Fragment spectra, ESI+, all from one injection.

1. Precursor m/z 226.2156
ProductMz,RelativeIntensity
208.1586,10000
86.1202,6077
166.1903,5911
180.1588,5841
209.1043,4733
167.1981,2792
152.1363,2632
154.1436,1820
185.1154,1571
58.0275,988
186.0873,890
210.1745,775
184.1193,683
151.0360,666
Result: Best ion formula, uncertain: C14H28NO+. A better scan would help confirm this. Much of the strong signal is not assigned to this ion. Observed at 4944 s.

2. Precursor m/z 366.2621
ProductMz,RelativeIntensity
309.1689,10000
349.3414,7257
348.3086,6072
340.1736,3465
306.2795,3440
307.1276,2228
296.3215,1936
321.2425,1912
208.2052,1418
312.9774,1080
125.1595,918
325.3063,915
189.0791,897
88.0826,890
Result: Best ion formula, uncertain: C21H36NO4+. Much of the strong signal is not assigned to this ion. Observed at 4960 s.

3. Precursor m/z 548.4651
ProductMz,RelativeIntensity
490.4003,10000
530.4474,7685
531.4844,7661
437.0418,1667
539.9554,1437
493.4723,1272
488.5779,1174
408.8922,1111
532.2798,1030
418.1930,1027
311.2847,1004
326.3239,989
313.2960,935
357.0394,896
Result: Best ion formula, uncertain: C34H62NO4+. Observed at 4991 s.

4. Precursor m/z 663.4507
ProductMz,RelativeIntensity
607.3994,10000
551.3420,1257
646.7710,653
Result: The ion is C42H64O4P+. A better scan would help confirm this. Much of the strong signal is not assigned to this ion. Observed at 5030 s.

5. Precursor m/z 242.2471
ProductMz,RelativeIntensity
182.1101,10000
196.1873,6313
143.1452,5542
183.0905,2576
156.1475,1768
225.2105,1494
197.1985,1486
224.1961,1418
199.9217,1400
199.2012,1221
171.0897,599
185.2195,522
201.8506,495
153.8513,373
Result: Best ion formula, uncertain: C15H32NO+. A better scan would help confirm this. Much of the strong signal is not assigned to this ion. Observed at 4972 s.

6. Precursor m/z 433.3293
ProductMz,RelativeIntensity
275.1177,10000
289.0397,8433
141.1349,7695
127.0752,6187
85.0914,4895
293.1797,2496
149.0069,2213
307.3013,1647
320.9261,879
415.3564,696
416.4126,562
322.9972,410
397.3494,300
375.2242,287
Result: Best ion formula, uncertain: C27H45O4+. Much of the strong signal is not assigned to this ion. Observed at 4904 s.

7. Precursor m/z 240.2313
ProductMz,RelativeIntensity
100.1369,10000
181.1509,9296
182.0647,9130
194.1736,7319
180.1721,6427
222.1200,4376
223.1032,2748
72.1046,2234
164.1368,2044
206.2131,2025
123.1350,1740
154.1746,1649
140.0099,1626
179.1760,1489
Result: Best ion formula, uncertain: C15H30NO+. A better scan would help confirm this. Much of the strong signal is not assigned to this ion. Observed at 5010 s.

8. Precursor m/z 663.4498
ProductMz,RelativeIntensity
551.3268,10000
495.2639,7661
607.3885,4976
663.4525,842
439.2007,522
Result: Likely Tris(2,4-di-tert-butylphenyl)phosphate, CC(C)(C)c1ccc(OP(=O)(Oc2ccc(C(C)(C)C)cc2C(C)(C)C)Oc2ccc(C(C)(C)C)cc2C(C)(C)C)c(C(C)(C)C)c1 or a close isomer (C42H63O4P, [M+H]+). Likely class: Organic phosphoric acids and derivatives. Estimated probability 0.75. Observed at 4965 s.
Chance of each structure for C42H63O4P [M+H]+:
  Tris(2,4-di-tert-butylphenyl)phosphate, CC(C)(C)c1ccc(OP(=O)(Oc2ccc(C(C)(C)C)cc2C(C)(C)C)Oc2ccc(C(C)(C)C)cc2C(C)(C)C)c(C(C)(C)C)c1 (0.43)
  tris(3,5-ditert-butylphenyl) phosphate, CC(C)(C)c1cc(OP(=O)(Oc2cc(C(C)(C)C)cc(C(C)(C)C)c2)Oc2cc(C(C)(C)C)cc(C(C)(C)C)c2)cc(C(C)(C)C)c1 (0.04)
  something else (0.53)
Assigned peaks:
  439.2007 C26H32O4P+
  495.2639 C30H40O4P+
  551.3268 C34H48O4P+
  607.3885 C38H56O4P+ (C4H8 lost)
  663.4525 precursor

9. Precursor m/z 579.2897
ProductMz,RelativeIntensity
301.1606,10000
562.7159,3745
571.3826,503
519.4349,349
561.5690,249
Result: Best ion formula, uncertain: C32H44NaO8+. Estimated probability 0.85. Observed at 4998 s.
Assigned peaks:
  301.1606 C13H26NaO6+

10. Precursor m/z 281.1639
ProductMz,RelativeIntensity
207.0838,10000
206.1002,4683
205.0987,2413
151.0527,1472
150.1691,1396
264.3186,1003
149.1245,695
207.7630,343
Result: Best ion formula, uncertain: C18H21N2O+. A better scan would help confirm this. Much of the strong signal is not assigned to this ion. Observed at 5020 s.

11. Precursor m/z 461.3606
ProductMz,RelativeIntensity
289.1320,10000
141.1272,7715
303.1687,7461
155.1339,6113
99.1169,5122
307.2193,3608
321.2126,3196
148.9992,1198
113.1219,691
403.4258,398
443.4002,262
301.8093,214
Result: Best ion formula, uncertain: C29H49O4+. This ion alone may not settle the call. Much of the strong signal is not assigned to this ion. Observed at 4871 s.

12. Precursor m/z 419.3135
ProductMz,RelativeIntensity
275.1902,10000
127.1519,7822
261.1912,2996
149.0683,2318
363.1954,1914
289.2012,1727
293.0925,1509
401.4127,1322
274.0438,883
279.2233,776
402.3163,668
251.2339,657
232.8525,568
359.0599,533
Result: Best ion formula, uncertain: C26H43O4+. A better scan would help confirm this. Much of the strong signal is not assigned to this ion. Observed at 4989 s.

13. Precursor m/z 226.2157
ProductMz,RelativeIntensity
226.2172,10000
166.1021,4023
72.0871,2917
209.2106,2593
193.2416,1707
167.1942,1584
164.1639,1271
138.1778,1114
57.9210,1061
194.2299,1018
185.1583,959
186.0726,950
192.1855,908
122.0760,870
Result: Best ion formula, uncertain: C14H28NO+. A better scan would help confirm this. Much of the strong signal is not assigned to this ion. Observed at 4879 s.

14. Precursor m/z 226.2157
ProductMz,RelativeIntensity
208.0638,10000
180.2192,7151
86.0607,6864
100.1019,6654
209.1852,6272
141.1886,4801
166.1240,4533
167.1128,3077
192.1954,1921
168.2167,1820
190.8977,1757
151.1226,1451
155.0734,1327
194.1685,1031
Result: Best ion formula, uncertain: C14H28NO+. Much of the strong signal is not assigned to this ion. Observed at 5009 s.

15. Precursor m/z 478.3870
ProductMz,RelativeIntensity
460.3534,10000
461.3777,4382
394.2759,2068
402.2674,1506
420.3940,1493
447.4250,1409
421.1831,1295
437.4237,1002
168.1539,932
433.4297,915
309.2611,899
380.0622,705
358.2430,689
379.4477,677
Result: Best ion formula, uncertain: C29H52NO4+. Much of the strong signal is not assigned to this ion. Observed at 5027 s.

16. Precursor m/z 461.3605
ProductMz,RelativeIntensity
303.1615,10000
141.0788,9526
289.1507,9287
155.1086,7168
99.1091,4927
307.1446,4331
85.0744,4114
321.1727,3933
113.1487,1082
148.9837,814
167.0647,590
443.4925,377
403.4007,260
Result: Best ion formula, uncertain: C29H49O4+. A better scan would help confirm this. Much of the strong signal is not assigned to this ion. Observed at 5001 s.

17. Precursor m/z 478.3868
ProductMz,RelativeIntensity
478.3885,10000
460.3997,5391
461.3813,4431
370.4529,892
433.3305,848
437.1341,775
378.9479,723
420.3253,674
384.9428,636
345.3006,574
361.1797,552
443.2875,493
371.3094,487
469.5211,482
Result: Best ion formula, uncertain: C29H52NO4+. A better scan would help confirm this. Observed at 4896 s.

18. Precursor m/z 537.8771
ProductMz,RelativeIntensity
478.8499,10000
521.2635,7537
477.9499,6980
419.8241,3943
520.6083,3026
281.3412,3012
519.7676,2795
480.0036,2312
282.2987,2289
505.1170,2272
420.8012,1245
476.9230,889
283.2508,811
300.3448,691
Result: Reads as inorganic or metal-containing ion. A better scan would help confirm this. Estimated probability 0.78. Observed at 4970 s.

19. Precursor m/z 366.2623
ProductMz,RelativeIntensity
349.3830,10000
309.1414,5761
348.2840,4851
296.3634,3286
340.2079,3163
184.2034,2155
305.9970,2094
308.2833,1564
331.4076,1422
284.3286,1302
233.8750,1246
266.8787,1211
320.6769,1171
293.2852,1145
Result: Best ion formula, uncertain: C21H36NO4+. Much of the strong signal is not assigned to this ion. Observed at 5025 s.

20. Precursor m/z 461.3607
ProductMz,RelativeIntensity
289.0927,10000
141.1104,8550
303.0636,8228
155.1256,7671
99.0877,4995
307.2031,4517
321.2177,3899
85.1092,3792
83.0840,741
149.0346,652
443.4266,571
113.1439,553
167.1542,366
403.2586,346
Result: Best ion formula, uncertain: C29H49O4+. This ion alone may not settle the call. Much of the strong signal is not assigned to this ion. Observed at 4936 s.

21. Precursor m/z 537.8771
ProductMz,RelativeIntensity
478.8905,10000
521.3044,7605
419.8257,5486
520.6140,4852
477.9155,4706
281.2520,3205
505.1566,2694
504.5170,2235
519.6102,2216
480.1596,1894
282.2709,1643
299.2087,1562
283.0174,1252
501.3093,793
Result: Reads as inorganic or metal-containing ion. A better scan would help confirm this. Estimated probability 0.78. Observed at 4905 s.

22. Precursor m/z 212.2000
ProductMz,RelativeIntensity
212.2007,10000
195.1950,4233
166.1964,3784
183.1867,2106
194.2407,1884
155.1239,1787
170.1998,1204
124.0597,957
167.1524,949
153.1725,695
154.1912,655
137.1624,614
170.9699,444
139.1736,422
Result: Best ion formula, uncertain: C13H26NO+. Observed at 4979 s.

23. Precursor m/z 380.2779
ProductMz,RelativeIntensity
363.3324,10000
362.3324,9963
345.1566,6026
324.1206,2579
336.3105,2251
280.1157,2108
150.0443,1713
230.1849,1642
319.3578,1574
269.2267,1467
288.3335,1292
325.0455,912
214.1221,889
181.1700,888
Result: Best ion formula, uncertain: C22H38NO4+. A better scan would help confirm this. Much of the strong signal is not assigned to this ion. Observed at 4928 s.

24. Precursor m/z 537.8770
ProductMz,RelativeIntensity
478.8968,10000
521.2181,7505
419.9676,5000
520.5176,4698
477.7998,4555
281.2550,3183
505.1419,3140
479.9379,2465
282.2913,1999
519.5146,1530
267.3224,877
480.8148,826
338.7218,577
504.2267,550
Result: Reads as inorganic or metal-containing ion. A better scan would help confirm this. Estimated probability 0.78. Observed at 5034 s.

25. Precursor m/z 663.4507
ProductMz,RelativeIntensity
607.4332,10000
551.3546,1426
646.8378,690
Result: The ion is C42H64O4P+. A better scan would help confirm this. Observed at 4902 s.

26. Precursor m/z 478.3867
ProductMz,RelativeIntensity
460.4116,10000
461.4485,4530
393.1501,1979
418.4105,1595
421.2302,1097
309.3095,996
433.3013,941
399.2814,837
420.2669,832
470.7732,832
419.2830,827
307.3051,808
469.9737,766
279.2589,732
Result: Best ion formula, uncertain: C29H52NO4+. A better scan would help confirm this. Much of the strong signal is not assigned to this ion. Observed at 4963 s.

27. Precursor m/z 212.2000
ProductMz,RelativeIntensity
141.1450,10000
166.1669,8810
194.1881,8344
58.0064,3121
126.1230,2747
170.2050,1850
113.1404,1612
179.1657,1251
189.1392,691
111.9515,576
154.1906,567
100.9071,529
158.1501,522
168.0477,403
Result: Best ion formula, uncertain: C13H26NO+. Observed at 4915 s.

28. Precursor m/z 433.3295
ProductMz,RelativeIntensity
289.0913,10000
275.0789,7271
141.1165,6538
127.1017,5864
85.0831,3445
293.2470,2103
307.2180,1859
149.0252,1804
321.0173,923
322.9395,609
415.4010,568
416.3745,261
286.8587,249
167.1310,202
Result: Best ion formula, uncertain: C27H45O4+. A better scan would help confirm this. Much of the strong signal is not assigned to this ion. Observed at 4968 s.

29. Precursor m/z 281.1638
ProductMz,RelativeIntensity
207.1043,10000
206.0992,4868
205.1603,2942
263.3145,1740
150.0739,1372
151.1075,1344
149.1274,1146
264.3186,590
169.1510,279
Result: Best ion formula, uncertain: C18H21N2O+. Observed at 4957 s.

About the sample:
Sample origin: Homo sapiens
Mass spectrometer: LTQ Orbitrap Velos
Method: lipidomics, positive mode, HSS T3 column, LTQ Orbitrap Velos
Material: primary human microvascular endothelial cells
Treatment: icMERS-CoV infection
Extract: MPLEx chloroform phase (lipids)
Time: 12 h
Study: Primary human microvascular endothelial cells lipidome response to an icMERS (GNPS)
Keywords: omics, lipidomics, MERS-CoV
MassIVE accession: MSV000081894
